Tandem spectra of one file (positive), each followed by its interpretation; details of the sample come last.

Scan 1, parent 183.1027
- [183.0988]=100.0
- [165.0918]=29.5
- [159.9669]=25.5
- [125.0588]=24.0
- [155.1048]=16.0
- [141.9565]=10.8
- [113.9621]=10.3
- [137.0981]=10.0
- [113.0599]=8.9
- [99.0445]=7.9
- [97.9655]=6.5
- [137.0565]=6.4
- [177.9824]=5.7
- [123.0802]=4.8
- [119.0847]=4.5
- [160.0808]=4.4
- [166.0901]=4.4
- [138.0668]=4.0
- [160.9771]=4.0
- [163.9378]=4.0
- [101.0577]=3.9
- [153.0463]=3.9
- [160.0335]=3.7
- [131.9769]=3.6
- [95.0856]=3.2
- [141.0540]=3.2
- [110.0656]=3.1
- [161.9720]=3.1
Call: Mass differences fit H2O to 165.0918, CH2O2 to 137.0981. By mass alone: 165.0918 C10H13O2+, 119.0847 C9H11+, 113.0599 C6H9O2+, 99.0445 C5H7O2+, 95.0856 C7H11+. RT 88 s.

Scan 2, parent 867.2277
- [445.1100]=100.0
- [291.0853]=28.9
- [446.1201]=22.9
- [479.0872]=11.8
- [653.1572]=10.3 (C25H33O20+)
- [775.4275]=10.1
- [446.0701]=9.3
- [439.0301]=8.0
- [625.4968]=7.5
- [237.0391]=7.3 (C11H9O6+)
- [428.0892]=7.0
- [446.7895]=7.0
- [449.1018]=7.0 (C28H17O6+)
- [514.0588]=7.0
- [638.9949]=7.0
- [769.1600]=6.8
- [445.0666]=6.5
- [594.5472]=6.5
- [204.1255]=6.3
- [207.0656]=6.3 (C11H11O4+)
- [215.0243]=6.3
- [275.0367]=6.3 (C8H12NaO9+)
- [661.1166]=6.3 (C31H26NaO15+)
- [139.0406]=6.0
- [202.9957]=6.0
- [246.2665]=6.0
- [272.8617]=6.0
- [282.0203]=6.0
Call: Tentative composition C40H44NaO20+. This scan alone may not settle the call. (p = 0.81). RT 93 s.

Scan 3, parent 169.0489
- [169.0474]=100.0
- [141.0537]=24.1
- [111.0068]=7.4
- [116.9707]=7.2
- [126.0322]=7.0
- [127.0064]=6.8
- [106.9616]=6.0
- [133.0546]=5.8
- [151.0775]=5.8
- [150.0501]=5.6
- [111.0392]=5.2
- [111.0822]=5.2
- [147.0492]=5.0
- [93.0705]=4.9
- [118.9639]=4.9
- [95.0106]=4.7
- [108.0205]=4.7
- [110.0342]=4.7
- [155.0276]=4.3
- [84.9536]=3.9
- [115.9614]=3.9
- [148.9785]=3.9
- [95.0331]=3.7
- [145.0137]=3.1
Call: Mass differences fit CO to 141.0537. By mass alone: 111.0068 C5H3O3+, 110.0342 C4H4N3O+, 93.0705 C7H9+. Tentative formulas, best first: C8H9O4+ 0.22. RT 94 s.

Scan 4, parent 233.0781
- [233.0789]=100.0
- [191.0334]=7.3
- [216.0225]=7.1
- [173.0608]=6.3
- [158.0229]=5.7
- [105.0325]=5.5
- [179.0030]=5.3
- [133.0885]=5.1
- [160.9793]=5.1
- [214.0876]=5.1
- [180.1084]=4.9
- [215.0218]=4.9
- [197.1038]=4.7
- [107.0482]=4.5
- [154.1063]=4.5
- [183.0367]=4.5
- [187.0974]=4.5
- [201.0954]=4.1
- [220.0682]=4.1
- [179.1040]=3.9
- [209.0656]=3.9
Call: Tentative composition C11H14NaO4+. Another ion of the same compound would help confirm this. RT 104 s.

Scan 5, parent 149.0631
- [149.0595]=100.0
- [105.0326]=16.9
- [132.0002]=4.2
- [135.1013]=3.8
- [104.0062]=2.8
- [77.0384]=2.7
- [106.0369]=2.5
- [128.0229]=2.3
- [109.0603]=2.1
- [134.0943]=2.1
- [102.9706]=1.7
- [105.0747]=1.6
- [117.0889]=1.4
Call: Mass differences fit C2H7N to 104.0062. RT 104 s.

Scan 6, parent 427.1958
- [265.1439]=100.0 (C15H21O4+)
- [247.1362]=42.3
- [203.1066]=24.9 (C13H15O2+)
- [229.1231]=19.6 (C15H17O2+)
- [266.1406]=15.2
- [187.1091]=12.3
- [265.0893]=12.3
- [122.0672]=10.1
- [316.7950]=8.8
- [189.0908]=8.4 (C12H13O2+)
- [339.1074]=8.4 (C16H19O8+ (loss of C5H12O))
- [157.1001]=8.1 (C12H13+)
- [211.1150]=7.7
- [107.0813]=7.0
- [183.8621]=7.0
- [221.1132]=7.0
- [163.0658]=6.8
- [277.0502]=6.8
- [93.0588]=6.6
- [119.0870]=6.6
- [391.0367]=6.6
- [265.0593]=6.4
- [128.0659]=6.2
- [147.1186]=6.2
- [386.2611]=6.2
- [142.0789]=5.9
- [257.0377]=5.9
- [127.0345]=5.7
Call: Ion C21H31O9+, likely [M+H]+ of C21H30O9; structure open. (p = 0.81). RT 104 s.

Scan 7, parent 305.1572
- [305.1561]=100.0 (C12H26NaO7+ precursor)
- [137.0597]=10.5 (C8H9O2+)
- [282.0060]=1.8
- [214.9678]=1.0
- [136.8522]=0.9
- [303.1245]=0.9
- [230.0443]=0.9
- [155.0292]=0.9
- [274.1122]=0.9
- [137.9691]=0.8
- [238.0173]=0.8
- [251.0791]=0.8
- [151.0390]=0.8
- [121.0537]=0.7
- [237.7903]=0.7
- [269.0103]=0.7
- [128.9640]=0.7
- [182.0666]=0.6
- [227.0672]=0.6
- [159.0571]=0.6
- [258.0827]=0.6
- [200.0693]=0.6
- [247.2410]=0.6
- [264.9299]=0.6
- [136.0435]=0.6
- [137.0332]=0.6
- [178.0502]=0.6
- [233.0683]=0.6
Call: Tentatively Hexaethylene glycol, OCCOCCOCCOCCOCCOCCO (C12H26O7, [M+Na]+). Another ion of the same compound would help confirm this. (p = 0.54). RT 107 s.

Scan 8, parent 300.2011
- [283.1736]=100.0 (C12H27O7+ (loss of NH3))
- [137.0594]=28.4 (C8H9O2+)
- [133.0838]=22.0
- [89.0603]=16.6 (C4H9O2+)
- [284.1766]=12.2
- [281.1475]=9.8
- [87.0455]=6.5
- [215.0383]=6.5
- [278.0788]=5.9
- [177.1114]=4.9
- [90.0631]=4.6
- [107.0608]=4.6
- [217.0854]=4.4
- [263.2437]=4.1
Call: Tentatively Hexaethylene glycol, OCCOCCOCCOCCOCCOCCO (C12H26O7, [M+NH4]+). (p = 0.58). RT 109 s.
Chance of each structure for C12H26O7 [M+NH4]+: 0.58 Hexaethylene glycol, OCCOCCOCCOCCOCCOCCO; 0.07 COC(COCCOCCOCC(OC)OC)OC; 0.35 none of these

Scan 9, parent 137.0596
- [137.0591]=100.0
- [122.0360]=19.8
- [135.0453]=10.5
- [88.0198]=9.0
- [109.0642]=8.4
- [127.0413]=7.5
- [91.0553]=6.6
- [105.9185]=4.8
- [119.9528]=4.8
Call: Ion formula C8H9O2+; adduct and structure open. RT 110 s.

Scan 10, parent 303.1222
- [137.0595]=100.0 (C8H9O2+)
- [138.0621]=17.7
- [151.0398]=8.9 (C8H7O3+)
- [122.0394]=5.7
- [278.0583]=4.5
- [218.0847]=4.2
Call: Ion C17H19O5+, likely [M+H]+ of C17H18O5; structure open. (p = 0.81). RT 111 s.

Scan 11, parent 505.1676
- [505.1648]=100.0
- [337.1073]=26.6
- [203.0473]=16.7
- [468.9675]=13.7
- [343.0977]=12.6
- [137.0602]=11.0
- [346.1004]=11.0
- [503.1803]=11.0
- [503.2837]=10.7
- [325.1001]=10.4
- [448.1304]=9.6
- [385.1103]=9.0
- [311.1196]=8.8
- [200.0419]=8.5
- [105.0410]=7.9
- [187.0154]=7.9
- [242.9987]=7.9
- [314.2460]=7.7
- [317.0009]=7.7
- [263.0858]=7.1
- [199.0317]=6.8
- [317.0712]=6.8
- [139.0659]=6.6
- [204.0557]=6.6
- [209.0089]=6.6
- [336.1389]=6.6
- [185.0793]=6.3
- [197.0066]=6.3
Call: Tentative composition C23H30NaO11+. This scan alone may not settle the call. RT 113 s.

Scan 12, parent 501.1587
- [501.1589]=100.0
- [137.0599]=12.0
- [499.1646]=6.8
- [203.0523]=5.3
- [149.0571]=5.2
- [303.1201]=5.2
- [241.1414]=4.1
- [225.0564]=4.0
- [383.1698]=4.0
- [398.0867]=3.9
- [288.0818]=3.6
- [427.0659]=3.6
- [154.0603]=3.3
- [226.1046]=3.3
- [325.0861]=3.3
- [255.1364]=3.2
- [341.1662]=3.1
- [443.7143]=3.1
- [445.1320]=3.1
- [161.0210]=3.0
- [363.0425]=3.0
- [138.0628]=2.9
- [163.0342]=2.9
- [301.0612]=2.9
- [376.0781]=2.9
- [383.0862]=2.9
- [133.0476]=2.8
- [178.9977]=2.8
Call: Tentative composition C20H30NaO13+. This scan alone may not settle the call. RT 114 s.

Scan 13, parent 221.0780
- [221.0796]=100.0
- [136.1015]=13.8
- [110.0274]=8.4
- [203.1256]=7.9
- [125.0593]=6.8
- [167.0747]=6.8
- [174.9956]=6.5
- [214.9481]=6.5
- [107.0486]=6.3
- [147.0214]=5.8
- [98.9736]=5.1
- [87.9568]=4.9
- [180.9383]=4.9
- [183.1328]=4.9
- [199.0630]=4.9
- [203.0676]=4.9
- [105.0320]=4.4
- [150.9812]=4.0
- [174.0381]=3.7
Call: Tentative composition C10H14NaO4+. This scan alone may not settle the call. RT 116 s.

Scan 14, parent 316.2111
- [149.0596]=100.0 (C9H9O2+)
- [316.2135]=39.1 (C16H30NO5+ precursor)
- [102.0905]=19.6 (C5H12NO+)
- [105.0329]=8.3 (C7H5O+)
- [150.0603]=8.2
- [123.1152]=4.2
Call: Ion C16H30NO5+, likely [M+H]+ of C16H29NO5; structure open. This scan alone may not settle the call. (p = 0.82). RT 118 s.
Chance of each structure for C16H29NO5 [M+H]+: 0.17 COC(=O)CCC(=O)OCCN1C(C)(C)CC(O)CC1(C)C; 0.04 COC(=O)CCC(=O)OC1CC(C)(C)N(CCO)C(C)(C)C1 (in silico); 0.79 none of these

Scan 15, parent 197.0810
- [197.0810]=100.0 (C10H13O4+ precursor)
- [151.0394]=77.7 (C8H7O3+ (loss of C2H6O))
- [179.0705]=33.4 (C10H11O3+ (loss of H2O))
- [125.0608]=25.2
- [181.0866]=9.2
- [151.0767]=8.1
- [152.0390]=5.3
- [105.0353]=4.5
- [139.0778]=4.0
- [151.0144]=4.0
- [95.0496]=3.1 (C6H7O+)
Call: Ion C10H13O4+, likely [M+H]+ of C10H12O4; structure open. This scan alone may not settle the call. (p = 0.91). RT 119 s.
Chance of each structure for C10H12O4 [M+H]+: 0.31 beta-Hydroxypropiovanillone, COc1cc(C(=O)CCO)ccc1O; 0.07 Ethyl vanillate, CCOC(=O)c1ccc(O)c(OC)c1; 0.03 2,4'-dihydroxy-3'-methoxypropiophenone, COc1cc(C(=O)C(C)O)ccc1O; 0.59 none of these

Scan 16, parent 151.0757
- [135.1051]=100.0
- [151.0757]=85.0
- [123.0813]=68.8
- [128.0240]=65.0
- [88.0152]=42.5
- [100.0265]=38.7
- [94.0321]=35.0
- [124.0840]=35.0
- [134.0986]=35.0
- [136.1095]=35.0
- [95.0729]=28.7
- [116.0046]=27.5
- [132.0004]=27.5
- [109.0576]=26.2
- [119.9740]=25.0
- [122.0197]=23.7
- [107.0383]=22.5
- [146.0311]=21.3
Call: Ion formula C9H11O2+; adduct and structure open. This scan alone may not settle the call. RT 121 s.

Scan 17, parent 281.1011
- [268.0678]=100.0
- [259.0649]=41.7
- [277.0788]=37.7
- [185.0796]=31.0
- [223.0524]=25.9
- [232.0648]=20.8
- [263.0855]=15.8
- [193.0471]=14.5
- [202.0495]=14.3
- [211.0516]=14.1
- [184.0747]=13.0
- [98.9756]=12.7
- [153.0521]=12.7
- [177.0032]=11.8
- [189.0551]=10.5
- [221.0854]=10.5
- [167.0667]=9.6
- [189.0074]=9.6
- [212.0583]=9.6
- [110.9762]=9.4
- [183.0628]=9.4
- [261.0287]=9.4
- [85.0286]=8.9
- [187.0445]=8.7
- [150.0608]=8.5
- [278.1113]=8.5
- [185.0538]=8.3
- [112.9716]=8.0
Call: Tentative composition C14H17O6+. This scan alone may not settle the call. Some main peaks are unassigned, so the spectrum may be mixed. RT 122 s.

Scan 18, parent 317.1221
- [149.0589]=100.0 (C9H9O2+)
- [209.0806]=44.2 (C11H13O4+)
- [197.0803]=38.7 (C10H13O4+)
- [281.1013]=31.8 (C14H17O6+ (loss of 2 H2O))
- [227.0900]=25.9 (C11H15O5+ (loss of C3H6O3))
- [194.0578]=21.9 (C10H10O4+•)
- [263.0894]=18.0
- [182.0568]=16.6 (C9H10O4+•)
- [150.0633]=16.2
- [185.0802]=11.6 (C9H13O4+)
- [235.0960]=10.7 (C13H15O4+ (loss of CH6O4))
- [178.0620]=10.1 (C10H10O3+•)
- [251.0907]=9.9 (C13H15O5+ (loss of CH6O3))
- [167.0684]=9.8
- [299.1144]=9.7
- [179.0334]=7.4
- [105.0334]=6.9 (C7H5O+)
- [181.0834]=6.7
- [195.0630]=4.5
- [282.1023]=4.1
Call: Ion C14H21O8+, likely [M+H]+ of C14H20O8; structure open. (p = 0.89). RT 123 s.

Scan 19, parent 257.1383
- [137.0590]=100.0 (C8H9O2+)
- [165.0917]=91.6 (C10H13O2+ (loss of C3H8O3))
- [133.0637]=86.7 (C9H9O+)
- [183.0967]=21.7
- [257.1389]=21.4 (C13H21O5+ precursor)
- [138.0618]=14.5
- [223.8247]=12.4
- [239.1320]=12.4
- [146.0400]=11.8
- [75.0434]=11.0 (C3H7O2+)
- [163.0750]=9.8 (C10H11O2+ (loss of C3H10O3))
- [99.0519]=9.2
- [131.0462]=9.2
- [178.9771]=9.2
- [190.1233]=9.2
- [229.0749]=9.2
- [149.0615]=8.4
- [217.0776]=8.4
- [158.9382]=8.1
- [214.9620]=8.1
- [221.1718]=7.8
- [236.0003]=7.8
- [105.0662]=7.5
- [134.0713]=7.5
- [179.0271]=7.5
- [221.1131]=7.5
- [178.0591]=7.2
- [109.0659]=6.9
Call: Ion C13H21O5+, likely [M+H]+ of C13H20O5; structure open. (p = 0.79). RT 126 s.
Chance of each structure for C13H20O5 [M+H]+: 0.19 2-[4-(3-Hydroxypropyl)-2-methoxyphenoxy]-1,3-propanediol, COc1cc(CCCO)ccc1OC(CO)CO; 0.81 none of these

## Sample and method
Sample origin: Homo sapiens
Instrument: maXis
Material: feces
Title: Danone fermentation study
Tags: fecal, fermentation, fermented foods
Accession: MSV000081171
